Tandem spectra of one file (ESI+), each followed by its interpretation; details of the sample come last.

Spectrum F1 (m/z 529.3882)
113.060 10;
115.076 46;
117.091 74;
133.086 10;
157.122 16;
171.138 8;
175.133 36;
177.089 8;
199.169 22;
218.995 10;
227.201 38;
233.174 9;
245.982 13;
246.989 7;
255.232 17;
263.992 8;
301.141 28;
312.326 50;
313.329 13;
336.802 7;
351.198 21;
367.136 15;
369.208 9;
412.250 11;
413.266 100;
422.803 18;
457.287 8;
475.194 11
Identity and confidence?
By mass alone: 117.091 C6H13O2+, 115.076 C6H11O2+, 113.060 C6H9O2+. Observed at 46.2 min.

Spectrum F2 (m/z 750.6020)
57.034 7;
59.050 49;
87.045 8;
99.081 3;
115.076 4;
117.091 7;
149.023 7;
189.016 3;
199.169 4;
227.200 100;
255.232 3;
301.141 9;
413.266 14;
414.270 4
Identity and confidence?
By mass alone: 117.091 C6H13O2+, 87.045 C4H7O2+, 59.050 C3H7O+. Observed at 46.3 min.

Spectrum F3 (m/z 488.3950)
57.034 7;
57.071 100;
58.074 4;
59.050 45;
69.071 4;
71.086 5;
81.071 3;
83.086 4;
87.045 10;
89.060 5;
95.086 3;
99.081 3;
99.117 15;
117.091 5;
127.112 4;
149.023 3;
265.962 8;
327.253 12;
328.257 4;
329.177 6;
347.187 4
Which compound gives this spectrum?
By mass alone: 99.117 C7H15+, 87.045 C4H7O2+, 59.050 C3H7O+. Observed at 46.2 min.

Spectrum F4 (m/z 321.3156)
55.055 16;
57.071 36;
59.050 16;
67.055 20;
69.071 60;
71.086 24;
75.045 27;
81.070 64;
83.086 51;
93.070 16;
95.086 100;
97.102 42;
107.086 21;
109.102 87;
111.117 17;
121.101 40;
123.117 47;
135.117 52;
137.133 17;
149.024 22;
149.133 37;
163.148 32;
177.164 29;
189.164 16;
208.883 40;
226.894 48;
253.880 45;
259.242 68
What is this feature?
By mass alone: 109.102 C8H13+, 95.086 C7H11+, 81.070 C6H9+. Observed at 46.1 min.

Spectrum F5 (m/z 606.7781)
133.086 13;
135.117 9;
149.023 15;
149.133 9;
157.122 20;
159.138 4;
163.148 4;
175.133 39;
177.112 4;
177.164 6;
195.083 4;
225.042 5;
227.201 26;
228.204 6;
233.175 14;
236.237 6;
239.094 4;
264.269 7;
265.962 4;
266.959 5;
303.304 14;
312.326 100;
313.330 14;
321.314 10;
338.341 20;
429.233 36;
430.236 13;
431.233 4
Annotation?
By mass alone: 149.133 C11H17+, 135.117 C10H15+. Observed at 46.3 min.

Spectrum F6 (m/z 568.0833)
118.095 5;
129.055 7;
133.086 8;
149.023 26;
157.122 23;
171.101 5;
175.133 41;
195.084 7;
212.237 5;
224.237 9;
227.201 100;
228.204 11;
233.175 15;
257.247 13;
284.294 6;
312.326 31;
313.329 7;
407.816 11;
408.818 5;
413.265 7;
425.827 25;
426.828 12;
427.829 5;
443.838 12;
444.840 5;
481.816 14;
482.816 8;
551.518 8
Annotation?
By mass alone: 129.055 C6H9O3+. Observed at 46.1 min.

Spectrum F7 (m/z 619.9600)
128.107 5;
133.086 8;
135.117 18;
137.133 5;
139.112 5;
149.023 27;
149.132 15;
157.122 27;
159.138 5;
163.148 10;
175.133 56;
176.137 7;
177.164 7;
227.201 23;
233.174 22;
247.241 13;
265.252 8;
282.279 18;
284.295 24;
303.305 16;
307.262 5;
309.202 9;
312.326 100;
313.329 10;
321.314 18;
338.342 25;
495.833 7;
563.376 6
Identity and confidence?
By mass alone: 137.133 C10H17+, 128.107 C7H14NO+. Observed at 46.2 min.

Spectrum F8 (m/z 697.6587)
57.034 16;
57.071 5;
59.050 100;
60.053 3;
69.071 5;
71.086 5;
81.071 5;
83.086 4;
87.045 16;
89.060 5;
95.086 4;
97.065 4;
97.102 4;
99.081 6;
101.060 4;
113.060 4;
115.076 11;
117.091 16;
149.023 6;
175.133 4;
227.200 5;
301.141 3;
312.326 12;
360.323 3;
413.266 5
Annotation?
By mass alone: 117.091 C6H13O2+, 87.045 C4H7O2+, 59.050 C3H7O+. Observed at 46.3 min.

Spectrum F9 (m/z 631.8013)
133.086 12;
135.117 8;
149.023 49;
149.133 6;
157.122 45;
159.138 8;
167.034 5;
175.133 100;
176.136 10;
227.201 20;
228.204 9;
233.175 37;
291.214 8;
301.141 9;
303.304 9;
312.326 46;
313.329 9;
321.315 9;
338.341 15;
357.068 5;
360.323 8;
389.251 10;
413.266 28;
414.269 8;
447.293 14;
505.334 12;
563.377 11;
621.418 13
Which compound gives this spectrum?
By mass alone: 149.133 C11H17+, 135.117 C10H15+. Observed at 46.2 min.

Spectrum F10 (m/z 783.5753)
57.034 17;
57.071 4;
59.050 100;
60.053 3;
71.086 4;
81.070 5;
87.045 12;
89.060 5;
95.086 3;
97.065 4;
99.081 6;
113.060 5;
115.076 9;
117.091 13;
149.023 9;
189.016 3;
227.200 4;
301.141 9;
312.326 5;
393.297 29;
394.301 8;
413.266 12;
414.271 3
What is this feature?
By mass alone: 117.091 C6H13O2+, 87.045 C4H7O2+, 59.050 C3H7O+. Observed at 46.2 min.

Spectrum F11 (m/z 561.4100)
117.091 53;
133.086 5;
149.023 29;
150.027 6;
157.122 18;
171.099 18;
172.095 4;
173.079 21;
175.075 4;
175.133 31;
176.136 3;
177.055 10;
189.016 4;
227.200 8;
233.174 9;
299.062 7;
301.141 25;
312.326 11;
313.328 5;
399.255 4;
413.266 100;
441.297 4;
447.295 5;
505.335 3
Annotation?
By mass alone: 117.091 C6H13O2+. Observed at 46.1 min.

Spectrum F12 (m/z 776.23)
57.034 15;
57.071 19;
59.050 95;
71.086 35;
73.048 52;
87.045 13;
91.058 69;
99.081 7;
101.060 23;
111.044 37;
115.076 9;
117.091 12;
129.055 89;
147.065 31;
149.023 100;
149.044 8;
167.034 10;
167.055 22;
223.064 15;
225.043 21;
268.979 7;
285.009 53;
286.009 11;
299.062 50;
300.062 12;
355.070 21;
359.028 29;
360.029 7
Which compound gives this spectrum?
Likely siloxane background ion. Estimated probability 0.95. Observed at 46.1 min.

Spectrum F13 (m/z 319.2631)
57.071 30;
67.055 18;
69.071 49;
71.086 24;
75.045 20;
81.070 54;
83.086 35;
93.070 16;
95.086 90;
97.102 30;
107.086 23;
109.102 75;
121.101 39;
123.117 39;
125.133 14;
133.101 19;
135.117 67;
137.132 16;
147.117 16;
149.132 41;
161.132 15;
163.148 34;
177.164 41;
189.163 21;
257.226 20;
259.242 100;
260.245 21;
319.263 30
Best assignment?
By mass alone: 135.117 C10H15+, 109.102 C8H13+, 95.086 C7H11+. Observed at 46.1 min.

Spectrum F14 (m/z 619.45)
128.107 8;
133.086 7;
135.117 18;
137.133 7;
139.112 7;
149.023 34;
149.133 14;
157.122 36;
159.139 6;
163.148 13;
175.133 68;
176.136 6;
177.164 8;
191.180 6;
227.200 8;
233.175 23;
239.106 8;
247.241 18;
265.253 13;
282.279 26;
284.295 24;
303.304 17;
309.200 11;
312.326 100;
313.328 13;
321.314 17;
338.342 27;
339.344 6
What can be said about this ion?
By mass alone: 149.133 C11H17+, 137.133 C10H17+, 128.107 C7H14NO+. Observed at 46.2 min.

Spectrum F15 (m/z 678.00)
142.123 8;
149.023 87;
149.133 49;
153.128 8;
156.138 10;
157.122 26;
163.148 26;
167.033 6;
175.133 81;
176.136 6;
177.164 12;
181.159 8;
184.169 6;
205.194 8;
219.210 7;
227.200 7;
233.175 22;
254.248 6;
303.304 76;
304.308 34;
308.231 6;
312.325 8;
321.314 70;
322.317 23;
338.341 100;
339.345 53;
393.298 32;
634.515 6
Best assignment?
By mass alone: 149.133 C11H17+, 142.123 C8H16NO+. Observed at 46.3 min.

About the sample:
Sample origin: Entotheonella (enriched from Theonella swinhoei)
Acquired on: Q Exactive
Preparation in this study: Whole sponge extracts and extracts of Entotheonella-enriched cell fractions from differential centrifugation; UPLC-MS/MS or nanoLC-MS/MS on a Q Exactive.
Project: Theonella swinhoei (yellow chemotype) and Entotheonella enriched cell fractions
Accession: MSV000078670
